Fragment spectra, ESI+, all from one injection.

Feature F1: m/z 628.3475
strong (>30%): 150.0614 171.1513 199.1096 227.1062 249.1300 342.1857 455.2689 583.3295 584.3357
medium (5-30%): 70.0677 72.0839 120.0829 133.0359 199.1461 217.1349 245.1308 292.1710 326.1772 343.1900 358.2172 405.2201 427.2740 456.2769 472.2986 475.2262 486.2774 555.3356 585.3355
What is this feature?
Precursor loses CH3NO to 583.3295. No confident formula. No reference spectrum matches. It comes off at 4.7 min.

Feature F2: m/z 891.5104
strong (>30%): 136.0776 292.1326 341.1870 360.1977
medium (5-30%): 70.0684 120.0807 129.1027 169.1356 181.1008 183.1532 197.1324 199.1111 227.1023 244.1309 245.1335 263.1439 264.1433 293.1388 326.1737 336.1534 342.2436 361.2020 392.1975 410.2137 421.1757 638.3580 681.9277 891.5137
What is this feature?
By mass alone: 129.1027 C6H13N2O+, 120.0807 C8H10N+. No confident formula. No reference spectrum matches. It comes off at 4.8 min.

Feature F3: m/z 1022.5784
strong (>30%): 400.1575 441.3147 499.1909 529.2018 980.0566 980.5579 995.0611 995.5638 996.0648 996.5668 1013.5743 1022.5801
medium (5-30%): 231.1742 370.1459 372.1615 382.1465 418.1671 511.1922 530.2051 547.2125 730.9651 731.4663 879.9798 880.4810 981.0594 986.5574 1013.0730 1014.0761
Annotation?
Precursor loses 2 H2O to 986.5574. No confident formula. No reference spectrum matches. It comes off at 4.8 min.

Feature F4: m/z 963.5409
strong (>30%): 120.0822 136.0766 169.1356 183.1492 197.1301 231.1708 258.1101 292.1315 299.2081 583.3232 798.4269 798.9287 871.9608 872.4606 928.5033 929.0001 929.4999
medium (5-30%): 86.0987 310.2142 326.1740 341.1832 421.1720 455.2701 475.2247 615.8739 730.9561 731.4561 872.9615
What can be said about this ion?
Precursor loses H2O + NH3 to 928.5033. By mass alone: 136.0766 C8H10NO+. Commonly read as 136.0766 (tyrosine immonium), though other structures fit. No confident formula. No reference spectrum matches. It comes off at 5.2 min.

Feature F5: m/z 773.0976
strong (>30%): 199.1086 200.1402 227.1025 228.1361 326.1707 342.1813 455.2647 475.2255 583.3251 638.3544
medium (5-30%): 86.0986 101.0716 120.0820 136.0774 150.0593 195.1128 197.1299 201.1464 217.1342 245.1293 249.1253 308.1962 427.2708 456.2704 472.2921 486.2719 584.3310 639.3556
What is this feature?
By mass alone: 120.0820 C8H10N+, 101.0716 C4H9N2O+. Commonly read as 120.0820 (phenylalanine immonium), though other structures fit. No confident formula. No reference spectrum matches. It comes off at 5.2 min.

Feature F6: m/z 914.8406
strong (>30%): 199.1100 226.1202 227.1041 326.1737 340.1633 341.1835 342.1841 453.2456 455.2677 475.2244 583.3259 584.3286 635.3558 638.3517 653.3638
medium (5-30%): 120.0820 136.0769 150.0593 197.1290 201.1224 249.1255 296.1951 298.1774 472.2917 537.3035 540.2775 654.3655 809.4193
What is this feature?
By mass alone: 136.0769 C8H10NO+, 120.0820 C8H10N+. Commonly read as 136.0769 (tyrosine immonium), 120.0820 (phenylalanine immonium), though other structures fit. No confident formula. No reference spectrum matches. It comes off at 5.2 min.

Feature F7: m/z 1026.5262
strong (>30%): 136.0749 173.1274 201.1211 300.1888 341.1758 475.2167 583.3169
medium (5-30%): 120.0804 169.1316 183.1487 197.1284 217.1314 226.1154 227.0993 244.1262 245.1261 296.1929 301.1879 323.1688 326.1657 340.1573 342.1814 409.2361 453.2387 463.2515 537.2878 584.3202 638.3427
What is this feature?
By mass alone: 120.0804 C8H10N+. Commonly read as 120.0804 (phenylalanine immonium), though other structures fit. No confident formula. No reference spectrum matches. It comes off at 5.3 min.

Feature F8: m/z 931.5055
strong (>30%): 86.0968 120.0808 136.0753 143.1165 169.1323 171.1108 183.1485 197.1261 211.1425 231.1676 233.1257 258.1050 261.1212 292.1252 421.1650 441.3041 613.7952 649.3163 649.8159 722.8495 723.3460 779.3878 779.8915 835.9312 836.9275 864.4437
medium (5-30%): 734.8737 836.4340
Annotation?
By mass alone: 120.0808 C8H10N+, 86.0968 C5H12N+. Commonly read as 120.0808 (phenylalanine immonium), 86.0968 (leucine or isoleucine immonium), though other structures fit. No confident formula. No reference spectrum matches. It comes off at 5.3 min.

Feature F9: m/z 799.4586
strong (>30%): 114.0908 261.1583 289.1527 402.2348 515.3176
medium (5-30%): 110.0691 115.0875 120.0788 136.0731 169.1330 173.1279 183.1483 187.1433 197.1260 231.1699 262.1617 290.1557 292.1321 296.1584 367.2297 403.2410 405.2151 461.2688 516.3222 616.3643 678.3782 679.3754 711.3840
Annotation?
Ion formula probably C41H63N6O10+. Another ion of the same compound would help confirm this. It comes off at 5.4 min.
Peaks: 115.0875: C5H11N2O+ | 197.1260: C5H17N4O4+ | 289.1527: C11H21N4O5+ | 296.1584: C9H22N5O6+ | 678.3782: C38H52N3O8+ loss of C3H11N3O2 | 711.3840: C39H55N2O10+ loss of C2H8N4

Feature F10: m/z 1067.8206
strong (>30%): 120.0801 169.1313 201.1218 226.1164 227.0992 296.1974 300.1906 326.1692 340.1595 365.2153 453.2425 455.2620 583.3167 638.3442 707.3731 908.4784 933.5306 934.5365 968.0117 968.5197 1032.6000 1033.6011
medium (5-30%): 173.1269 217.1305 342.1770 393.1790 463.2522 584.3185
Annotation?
No confident formula. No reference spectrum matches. It comes off at 5.4 min.

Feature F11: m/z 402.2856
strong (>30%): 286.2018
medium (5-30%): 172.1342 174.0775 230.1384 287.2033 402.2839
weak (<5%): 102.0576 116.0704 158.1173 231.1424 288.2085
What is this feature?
Tentatively butyl 3-[bis(3-butoxy-3-oxopropyl)amino]propanoate, CCCCOC(=O)CCN(CCC(=O)OCCCC)CCC(=O)OCCCC (C21H39NO6, [M+H]+). It comes off at 6.2 min.
Peaks: 158.1173: C8H16NO2+ | 172.1342: C9H18NO2+ | 174.0775: C7H12NO4+ | 230.1384: C11H20NO4+ loss of C10H20O2 | 286.2018: C15H28NO4+ loss of C6H12O2 | 402.2839: C21H40NO6+ precursor
Structure candidates for C21H39NO6 [M+H]+, most likely first: butyl 3-[bis(3-butoxy-3-oxopropyl)amino]propanoate, CCCCOC(=O)CCN(CCC(=O)OCCCC)CCC(=O)OCCCC: 0.54 | CC(C)COC(=O)CCN(CCC(=O)OCC(C)C)CCC(=O)OCC(C)C: 0.09 | something else: 0.37

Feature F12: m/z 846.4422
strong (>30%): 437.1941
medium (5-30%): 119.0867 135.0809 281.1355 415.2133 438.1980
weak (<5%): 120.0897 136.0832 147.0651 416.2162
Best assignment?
By mass alone: 135.0809 C9H11O+, 119.0867 C9H11+. No confident formula. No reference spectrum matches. It comes off at 6.3 min.

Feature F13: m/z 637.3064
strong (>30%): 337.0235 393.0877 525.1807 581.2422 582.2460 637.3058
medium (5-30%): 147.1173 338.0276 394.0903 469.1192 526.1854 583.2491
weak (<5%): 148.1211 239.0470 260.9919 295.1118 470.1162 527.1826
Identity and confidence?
Ion formula probably C33H51O8P2+. It comes off at 8.8 min.
Peaks: 147.1173: C11H15+ | 239.0470: C11H12O4P+ | 337.0235: C11H15O8P2+ | 393.0877: C15H23O8P2+ | 469.1192: C21H27O8P2+ loss of C12H24 | 525.1807: C25H35O8P2+ loss of C8H16 | 581.2422: C29H43O8P2+ loss of C4H8 | 637.3058: C33H51O8P2+ precursor
Structure candidates for C33H50O8P2 [M+H]+, most likely first: CC(C)(C)c1ccc(OP2(=O)OCC3(CO2)COP(=O)(Oc2ccc(C(C)(C)C)cc2C(C)(C)C)OC3)c(C(C)(C)C)c1: 0.47 | something else: 0.53

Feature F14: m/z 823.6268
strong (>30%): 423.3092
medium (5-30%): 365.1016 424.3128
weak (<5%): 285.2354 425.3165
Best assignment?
Ion formula probably C46H88NaO10+. It comes off at 9.4 min.
Peaks: 423.3092: C23H44NaO5+

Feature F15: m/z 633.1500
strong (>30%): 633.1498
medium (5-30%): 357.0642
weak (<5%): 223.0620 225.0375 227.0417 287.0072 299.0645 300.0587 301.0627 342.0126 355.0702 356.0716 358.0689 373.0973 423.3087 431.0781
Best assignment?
Likely siloxane background ion. A better scan would help confirm this. It comes off at 9.5 min.

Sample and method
Source given for the study: food metagenome
Mass spectrometer: maXis
Preparation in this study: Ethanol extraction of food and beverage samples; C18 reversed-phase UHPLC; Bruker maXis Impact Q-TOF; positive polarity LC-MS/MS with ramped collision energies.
Sample metadata: material: food and beverage; extract: ethanol; method: C18 RP-UHPLC, Bruker maXis Impact Q-TOF, positive mode LC-MS/MS
Title: Global Foodomics dataset 3500
